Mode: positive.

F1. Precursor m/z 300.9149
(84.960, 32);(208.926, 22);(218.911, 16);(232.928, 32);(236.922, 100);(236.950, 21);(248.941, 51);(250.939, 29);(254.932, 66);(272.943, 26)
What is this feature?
Reads as inorganic or metal-containing ion. It comes off at 6.6 min.

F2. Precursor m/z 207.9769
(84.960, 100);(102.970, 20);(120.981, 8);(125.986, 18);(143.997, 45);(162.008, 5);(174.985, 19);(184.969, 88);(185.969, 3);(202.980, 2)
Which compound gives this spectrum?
Reads as inorganic or metal-containing ion. It comes off at 6.6 min.

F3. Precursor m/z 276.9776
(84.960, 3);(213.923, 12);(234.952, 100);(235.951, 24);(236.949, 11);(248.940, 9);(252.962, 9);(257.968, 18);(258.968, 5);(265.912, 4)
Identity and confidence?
Reads as inorganic or metal-containing ion. It comes off at 6.6 min.

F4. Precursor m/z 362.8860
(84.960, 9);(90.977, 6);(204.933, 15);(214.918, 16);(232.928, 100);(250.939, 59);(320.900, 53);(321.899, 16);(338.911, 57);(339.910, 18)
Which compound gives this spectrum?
Reads as inorganic or metal-containing ion. It comes off at 6.6 min.

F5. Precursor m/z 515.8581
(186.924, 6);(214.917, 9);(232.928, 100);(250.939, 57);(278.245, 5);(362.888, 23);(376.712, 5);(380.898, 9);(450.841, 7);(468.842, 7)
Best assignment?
Reads as inorganic or metal-containing ion. It comes off at 6.6 min.

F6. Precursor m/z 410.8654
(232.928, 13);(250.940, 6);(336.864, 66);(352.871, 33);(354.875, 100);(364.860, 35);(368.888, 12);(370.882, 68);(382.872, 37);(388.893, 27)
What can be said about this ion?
Reads as inorganic or metal-containing ion. It comes off at 6.6 min.

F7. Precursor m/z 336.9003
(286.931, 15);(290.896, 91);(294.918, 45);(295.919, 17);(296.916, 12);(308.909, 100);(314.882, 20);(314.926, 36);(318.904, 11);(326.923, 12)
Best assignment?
Reads as inorganic or metal-containing ion. It comes off at 6.7 min.

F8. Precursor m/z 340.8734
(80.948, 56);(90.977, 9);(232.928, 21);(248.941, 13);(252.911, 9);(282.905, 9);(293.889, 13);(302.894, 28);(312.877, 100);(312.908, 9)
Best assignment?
Reads as inorganic or metal-containing ion. It comes off at 6.7 min.

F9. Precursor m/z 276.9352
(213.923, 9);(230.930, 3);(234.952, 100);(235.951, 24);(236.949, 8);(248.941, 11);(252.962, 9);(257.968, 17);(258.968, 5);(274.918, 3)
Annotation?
Reads as inorganic or metal-containing ion. It comes off at 6.7 min.

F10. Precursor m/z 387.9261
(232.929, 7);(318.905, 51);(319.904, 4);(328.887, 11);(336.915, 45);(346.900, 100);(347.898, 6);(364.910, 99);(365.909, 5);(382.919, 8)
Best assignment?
Reads as inorganic or metal-containing ion. It comes off at 6.7 min.

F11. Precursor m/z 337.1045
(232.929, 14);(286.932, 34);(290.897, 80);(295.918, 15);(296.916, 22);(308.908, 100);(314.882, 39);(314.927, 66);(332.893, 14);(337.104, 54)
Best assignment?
Composition C18H18NaO5+; not identified further. This ion alone may not settle the call. Some main peaks are unassigned, so the spectrum may be mixed. It comes off at 6.7 min.

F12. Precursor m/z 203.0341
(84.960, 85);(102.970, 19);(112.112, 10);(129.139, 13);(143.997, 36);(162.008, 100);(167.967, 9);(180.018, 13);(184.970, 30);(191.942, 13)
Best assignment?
Reads as inorganic or metal-containing ion. It comes off at 6.7 min.

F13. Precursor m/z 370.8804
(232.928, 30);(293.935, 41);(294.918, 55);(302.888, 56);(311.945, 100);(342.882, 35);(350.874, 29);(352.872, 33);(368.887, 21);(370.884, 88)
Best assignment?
Reads as inorganic or metal-containing ion. It comes off at 6.7 min.

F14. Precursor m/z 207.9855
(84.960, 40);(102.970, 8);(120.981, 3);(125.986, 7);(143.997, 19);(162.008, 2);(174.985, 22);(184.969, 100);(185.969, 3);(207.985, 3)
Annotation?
Reads as inorganic or metal-containing ion. It comes off at 6.8 min.

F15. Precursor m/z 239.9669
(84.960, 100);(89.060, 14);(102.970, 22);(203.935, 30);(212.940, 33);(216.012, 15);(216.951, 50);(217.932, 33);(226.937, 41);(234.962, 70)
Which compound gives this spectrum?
Reads as inorganic or metal-containing ion. It comes off at 6.8 min.

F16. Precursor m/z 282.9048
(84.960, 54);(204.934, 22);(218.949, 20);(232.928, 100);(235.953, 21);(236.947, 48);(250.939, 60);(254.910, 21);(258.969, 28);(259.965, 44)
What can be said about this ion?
Reads as inorganic or metal-containing ion. It comes off at 6.8 min.

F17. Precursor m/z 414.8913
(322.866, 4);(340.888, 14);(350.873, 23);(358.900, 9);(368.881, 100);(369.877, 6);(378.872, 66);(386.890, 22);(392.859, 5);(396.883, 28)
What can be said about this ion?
Reads as inorganic or metal-containing ion. It comes off at 6.8 min.

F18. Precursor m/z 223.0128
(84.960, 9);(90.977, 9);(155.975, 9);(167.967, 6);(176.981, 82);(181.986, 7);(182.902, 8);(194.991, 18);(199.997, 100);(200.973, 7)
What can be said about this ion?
Reads as metal adduct ion. It comes off at 6.8 min.

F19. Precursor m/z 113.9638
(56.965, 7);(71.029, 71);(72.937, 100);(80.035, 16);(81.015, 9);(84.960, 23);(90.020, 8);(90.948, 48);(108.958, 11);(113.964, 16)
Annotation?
Probably not a sample metabolite as such: iron adduct ion, FeC2H4NO+. This scan alone may not settle the call. It comes off at 6.9 min.

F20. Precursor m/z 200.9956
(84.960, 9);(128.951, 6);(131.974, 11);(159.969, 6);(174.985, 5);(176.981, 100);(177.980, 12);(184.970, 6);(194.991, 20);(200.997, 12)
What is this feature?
Reads as inorganic or metal-containing ion. It comes off at 6.9 min.

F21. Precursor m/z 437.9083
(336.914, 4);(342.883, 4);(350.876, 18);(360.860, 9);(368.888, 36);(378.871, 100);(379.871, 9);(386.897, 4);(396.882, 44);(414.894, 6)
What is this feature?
Reads as inorganic or metal-containing ion. It comes off at 6.9 min.

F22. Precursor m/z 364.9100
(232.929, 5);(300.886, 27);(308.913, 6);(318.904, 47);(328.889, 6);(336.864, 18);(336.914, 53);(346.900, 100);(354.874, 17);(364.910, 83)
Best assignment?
Reads as inorganic or metal-containing ion. It comes off at 6.9 min.

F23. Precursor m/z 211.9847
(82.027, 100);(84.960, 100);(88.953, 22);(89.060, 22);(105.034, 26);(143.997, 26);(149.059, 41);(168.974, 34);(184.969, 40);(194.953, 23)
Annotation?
Reads as inorganic or metal-containing ion. It comes off at 6.9 min.

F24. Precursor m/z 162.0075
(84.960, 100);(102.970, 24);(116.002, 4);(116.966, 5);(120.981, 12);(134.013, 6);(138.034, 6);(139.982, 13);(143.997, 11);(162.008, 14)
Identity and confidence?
Reads as metal adduct ion. It comes off at 7.0 min.

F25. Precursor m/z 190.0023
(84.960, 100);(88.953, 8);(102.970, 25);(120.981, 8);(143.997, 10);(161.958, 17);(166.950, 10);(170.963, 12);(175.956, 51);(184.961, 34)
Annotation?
Reads as inorganic or metal-containing ion. It comes off at 7.0 min.

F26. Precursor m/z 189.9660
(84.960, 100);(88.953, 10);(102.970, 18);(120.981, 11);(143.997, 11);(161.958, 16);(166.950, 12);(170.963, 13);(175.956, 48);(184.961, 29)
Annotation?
Reads as inorganic or metal-containing ion. It comes off at 7.0 min.

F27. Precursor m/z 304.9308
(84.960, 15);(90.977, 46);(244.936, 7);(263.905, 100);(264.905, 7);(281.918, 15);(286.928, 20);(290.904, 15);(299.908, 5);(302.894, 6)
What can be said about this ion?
Reads as inorganic or metal-containing ion. It comes off at 7.0 min.

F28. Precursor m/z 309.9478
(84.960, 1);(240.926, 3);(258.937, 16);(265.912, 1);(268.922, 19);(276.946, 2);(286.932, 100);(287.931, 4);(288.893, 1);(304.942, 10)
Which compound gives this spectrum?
Reads as inorganic or metal-containing ion. It comes off at 7.0 min.

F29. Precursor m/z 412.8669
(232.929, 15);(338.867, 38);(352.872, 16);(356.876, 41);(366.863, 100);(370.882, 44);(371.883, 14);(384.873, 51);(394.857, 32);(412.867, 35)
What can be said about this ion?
Reads as inorganic or metal-containing ion. It comes off at 7.0 min.

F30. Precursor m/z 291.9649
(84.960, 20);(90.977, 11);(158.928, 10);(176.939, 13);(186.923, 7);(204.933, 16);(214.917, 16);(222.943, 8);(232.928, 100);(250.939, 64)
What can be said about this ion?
Reads as inorganic or metal-containing ion. It comes off at 7.0 min.

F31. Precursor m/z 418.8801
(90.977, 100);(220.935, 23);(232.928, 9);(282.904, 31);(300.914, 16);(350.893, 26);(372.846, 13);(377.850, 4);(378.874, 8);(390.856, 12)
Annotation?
Reads as inorganic or metal-containing ion. It comes off at 7.0 min.

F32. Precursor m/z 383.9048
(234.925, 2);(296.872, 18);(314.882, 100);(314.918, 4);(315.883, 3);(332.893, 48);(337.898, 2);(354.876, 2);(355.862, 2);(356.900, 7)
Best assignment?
Reads as inorganic or metal-containing ion. It comes off at 7.0 min.

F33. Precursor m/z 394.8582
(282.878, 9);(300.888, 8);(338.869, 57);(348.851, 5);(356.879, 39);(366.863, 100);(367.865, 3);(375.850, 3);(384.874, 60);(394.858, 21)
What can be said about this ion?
Reads as inorganic or metal-containing ion. It comes off at 7.1 min.

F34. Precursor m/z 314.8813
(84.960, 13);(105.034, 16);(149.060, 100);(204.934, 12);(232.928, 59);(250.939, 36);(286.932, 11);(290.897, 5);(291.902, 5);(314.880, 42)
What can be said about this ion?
Reads as inorganic or metal-containing ion. It comes off at 7.1 min.

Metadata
Acquired on: Q Exactive
Study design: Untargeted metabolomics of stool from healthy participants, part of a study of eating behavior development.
Method: C18 RP-UHPLC, Q Exactive, positive mode
Run type: blank
Dataset: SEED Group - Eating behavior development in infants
